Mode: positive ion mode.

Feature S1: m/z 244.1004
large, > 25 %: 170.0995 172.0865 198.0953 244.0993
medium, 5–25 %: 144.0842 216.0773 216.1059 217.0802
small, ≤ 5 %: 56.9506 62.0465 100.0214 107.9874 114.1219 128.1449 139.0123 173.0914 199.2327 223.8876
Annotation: Likely formula C11H17NO3S ([M+H]+, ion C11H18NO3S+). A better scan would help confirm this. (p = 0.70). Observed at 3.2 min.
Fragment ions: 100.0214 C4H6NS+; 144.0842 C7H14NS+; 170.0995 C9H16NS+ (C2H2O3 lost); 198.0953 C10H16NOS+ (CH2O2 lost); 216.1059 C10H18NO2S+ (CO lost); 244.0993 C11H18NO3S+ (precursor)

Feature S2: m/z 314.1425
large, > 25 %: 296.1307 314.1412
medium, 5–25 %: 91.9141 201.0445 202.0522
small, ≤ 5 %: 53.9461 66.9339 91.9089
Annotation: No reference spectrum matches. Candidate ion formulas, none certain: C15H24NO4S+ 0.16. Observed at 3.2 min.

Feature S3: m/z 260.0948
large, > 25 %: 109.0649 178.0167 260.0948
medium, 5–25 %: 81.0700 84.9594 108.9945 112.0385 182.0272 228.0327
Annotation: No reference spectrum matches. Candidate ion formulas, none certain: C11H18NO4S+ 0.72. Top candidate: [M+H]+ of C11H17NO4S. Under C11H18NO4S+: main product ions: 182.0272 C8H8NO2S+, 178.0167 C5H8NO4S+, 112.0385 C5H6NO2+, 109.0649 C7H9O+, 108.9945 C2H5O3S+, 81.0700 C6H9+. Observed at 3.2 min.

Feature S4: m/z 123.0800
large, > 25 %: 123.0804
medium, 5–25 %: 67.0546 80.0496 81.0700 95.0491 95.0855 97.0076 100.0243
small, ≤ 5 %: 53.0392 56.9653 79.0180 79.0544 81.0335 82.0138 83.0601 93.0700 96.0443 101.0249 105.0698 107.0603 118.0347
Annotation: Likely formula C8H10O ([M+H]+, ion C8H11O+). (p = 0.71). Observed at 3.2 min.
Fragment ions: 53.0392 C4H5+ (C4H6O lost); 67.0546 C5H7+ (C3H4O lost); 79.0180 C5H3O+ (C3H8 lost); 79.0544 C6H7+ (C2H4O lost); 81.0335 C5H5O+ (C3H6 lost); 81.0700 C6H9+ (C2H2O lost); 93.0700 C7H9+ (CH2O lost); 95.0491 C6H7O+ (C2H4 lost); 95.0855 C7H11+ (CO lost); 105.0698 C8H9+ (H2O lost); 123.0804 C8H11O+ (precursor)

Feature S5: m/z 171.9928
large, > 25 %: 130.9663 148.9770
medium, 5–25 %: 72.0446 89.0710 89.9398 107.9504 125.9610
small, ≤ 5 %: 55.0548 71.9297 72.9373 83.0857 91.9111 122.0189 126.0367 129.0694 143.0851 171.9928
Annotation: Likely inorganic or metal-containing ion. (p = 0.80). Observed at 3.2 min.

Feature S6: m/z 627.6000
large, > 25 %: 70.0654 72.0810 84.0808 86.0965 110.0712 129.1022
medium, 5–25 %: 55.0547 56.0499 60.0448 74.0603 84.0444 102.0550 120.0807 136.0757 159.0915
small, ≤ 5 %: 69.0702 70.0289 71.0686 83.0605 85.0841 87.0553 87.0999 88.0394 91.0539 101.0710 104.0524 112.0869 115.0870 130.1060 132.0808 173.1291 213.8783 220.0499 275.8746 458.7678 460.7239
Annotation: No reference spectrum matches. Formula: undetermined. By mass alone: 159.0915 C10H11N2+, 136.0757 C8H10NO+, 129.1022 C6H13N2O+, 120.0807 C8H10N+, 110.0712 C5H8N3+, 102.0550 C4H8NO2+, 86.0965 C5H12N+, 84.0808 C5H10N+, 84.0444 C4H6NO+, 74.0603 C3H8NO+, 72.0810 C4H10N+, 70.0654 C4H8N+, 60.0448 C2H6NO+, 56.0499 C3H6N+, 55.0547 C4H7+. Observed at 3.2 min.

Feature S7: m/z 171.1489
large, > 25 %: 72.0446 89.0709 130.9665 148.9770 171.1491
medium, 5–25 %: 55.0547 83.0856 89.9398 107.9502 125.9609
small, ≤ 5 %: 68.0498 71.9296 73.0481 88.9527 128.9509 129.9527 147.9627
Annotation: Tentatively 3-Cyclohexyl-1,1-dimethylurea, CN(C)C(=O)NC1CCCCC1 (C9H18N2O, [M+H]+). (p = 0.60). Observed at 3.3 min.
Ranked candidates for C9H18N2O [M+H]+: 3-Cyclohexyl-1,1-dimethylurea, CN(C)C(=O)NC1CCCCC1 (0.60); other (0.40)
Fragment ions: 55.0547 C4H7+; 72.0446 C3H6NO+ (C6H13N lost); 83.0856 C6H11+ (C3H8N2O lost); 89.0709 C3H9N2O+ (C6H10 lost); 171.1491 C9H19N2O+ (precursor)

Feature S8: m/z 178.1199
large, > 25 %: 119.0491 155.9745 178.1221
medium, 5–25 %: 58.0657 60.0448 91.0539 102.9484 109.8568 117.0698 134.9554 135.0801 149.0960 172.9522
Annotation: Likely formula C11H15NO ([M+H]+, ion C11H16NO+). (p = 0.84). Observed at 3.3 min.
Fragment ions: 58.0657 C3H8N+; 60.0448 C2H6NO+; 91.0539 C7H7+ (C4H9NO lost); 117.0698 C9H9+ (C2H7NO lost); 119.0491 C8H7O+ (C3H9N lost); 135.0801 C9H11O+ (C2H5N lost); 149.0960 C10H13O+ (CH3N lost); 178.1221 C11H16NO+ (precursor)

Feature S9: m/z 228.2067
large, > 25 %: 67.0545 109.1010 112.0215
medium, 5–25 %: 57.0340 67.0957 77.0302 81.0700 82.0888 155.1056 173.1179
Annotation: Ion formula probably C12H26N3O+. A better scan would help confirm this. (p = 0.70). Observed at 3.3 min.
Fragment ions: 57.0340 C3H5O+; 67.0545 C5H7+; 81.0700 C6H9+; 109.1010 C8H13+

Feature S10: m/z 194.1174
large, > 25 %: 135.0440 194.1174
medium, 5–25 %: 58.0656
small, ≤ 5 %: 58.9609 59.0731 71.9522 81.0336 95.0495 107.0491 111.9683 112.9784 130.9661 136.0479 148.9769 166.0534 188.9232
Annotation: Tentatively (4-carboxyphenyl)methyl-trimethylazanium, C[N+](C)(C)Cc1ccc(C(=O)O)cc1 (C11H16NO2, [M]+). (p = 0.58). Observed at 3.5 min.
Ranked candidates for C11H16NO2 [M]+: (4-carboxyphenyl)methyl-trimethylazanium, C[N+](C)(C)Cc1ccc(C(=O)O)cc1 (0.58); (3-carboxyphenyl)methyl-trimethylazanium, C[N+](C)(C)Cc1cccc(C(=O)O)c1 (0.06); other (0.36)
Fragment ions: 58.0656 C3H8N+; 107.0491 C7H7O+ (C4H9NO lost); 135.0440 C8H7O2+ (C3H9N lost); 194.1174 C11H16NO2+ (precursor)

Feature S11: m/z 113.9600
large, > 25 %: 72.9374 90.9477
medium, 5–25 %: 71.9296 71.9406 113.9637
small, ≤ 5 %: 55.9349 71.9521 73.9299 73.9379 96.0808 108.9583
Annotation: Likely inorganic or metal-containing ion. (p = 0.80). Observed at 3.7 min.

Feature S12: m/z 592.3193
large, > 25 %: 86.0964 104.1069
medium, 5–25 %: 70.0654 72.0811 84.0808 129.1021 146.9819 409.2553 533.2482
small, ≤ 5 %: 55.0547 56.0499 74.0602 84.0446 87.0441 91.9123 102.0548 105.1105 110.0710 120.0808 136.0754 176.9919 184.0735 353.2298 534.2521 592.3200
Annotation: Tentatively the lipid LPC 18:1;O3 (C26H52NO10P, [M+Na]+). (p = 0.53). Observed at 3.7 min.
Fragment ions: 70.0654 C4H8N+; 72.0811 C4H10N+; 84.0446 C4H6NO+; 84.0808 C5H10N+; 86.0964 C5H12N+; 104.1069 C5H14NO+; 146.9819 C2H5NaO4P+; 409.2553 C21H38NaO6+; 533.2482 C23H43NaO10P+ (C3H9N lost); 592.3200 C26H52NNaO10P+ (precursor)

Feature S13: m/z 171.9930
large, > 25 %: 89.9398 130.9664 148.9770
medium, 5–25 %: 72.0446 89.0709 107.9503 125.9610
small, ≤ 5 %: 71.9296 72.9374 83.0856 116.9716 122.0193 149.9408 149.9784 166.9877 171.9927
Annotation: Likely inorganic or metal-containing ion. (p = 0.80). Observed at 3.9 min.

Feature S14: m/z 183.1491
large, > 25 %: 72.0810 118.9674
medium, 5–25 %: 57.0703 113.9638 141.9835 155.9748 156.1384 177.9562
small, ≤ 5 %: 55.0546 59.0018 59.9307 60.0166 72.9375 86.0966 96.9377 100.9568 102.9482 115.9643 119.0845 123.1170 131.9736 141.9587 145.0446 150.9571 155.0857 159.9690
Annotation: Ion formula probably C10H19N2O+. (p = 0.85). Observed at 3.9 min.
Fragment ions: 57.0703 C4H9+; 72.0810 C4H10N+; 156.1384 C9H18NO+ (HCN lost)

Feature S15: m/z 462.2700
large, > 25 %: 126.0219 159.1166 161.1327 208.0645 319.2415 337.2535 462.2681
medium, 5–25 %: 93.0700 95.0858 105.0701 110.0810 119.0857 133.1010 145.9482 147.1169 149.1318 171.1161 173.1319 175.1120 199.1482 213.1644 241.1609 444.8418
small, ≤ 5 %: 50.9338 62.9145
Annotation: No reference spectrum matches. Formula: undetermined. By mass alone: 173.1319 C13H17+, 161.1327 C12H17+, 159.1166 C12H15+, 147.1169 C11H15+, 133.1010 C10H13+, 119.0857 C9H11+, 105.0701 C8H9+, 95.0858 C7H11+, 93.0700 C7H9+. Observed at 3.9 min.

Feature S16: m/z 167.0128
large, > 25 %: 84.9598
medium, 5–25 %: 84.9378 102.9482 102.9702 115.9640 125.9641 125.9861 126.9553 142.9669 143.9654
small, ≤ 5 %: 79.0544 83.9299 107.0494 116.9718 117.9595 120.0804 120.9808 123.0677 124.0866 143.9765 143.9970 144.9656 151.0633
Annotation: Likely inorganic or metal-containing ion. (p = 0.80). Observed at 4.0 min.

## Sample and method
Organism: Mus musculus
Mass spectrometer: Q Exactive
Preparation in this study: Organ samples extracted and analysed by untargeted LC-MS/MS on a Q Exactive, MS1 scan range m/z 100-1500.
Material: thymus
Sex: female
Study: ABX 3D Mouse Plates 22-28
Repository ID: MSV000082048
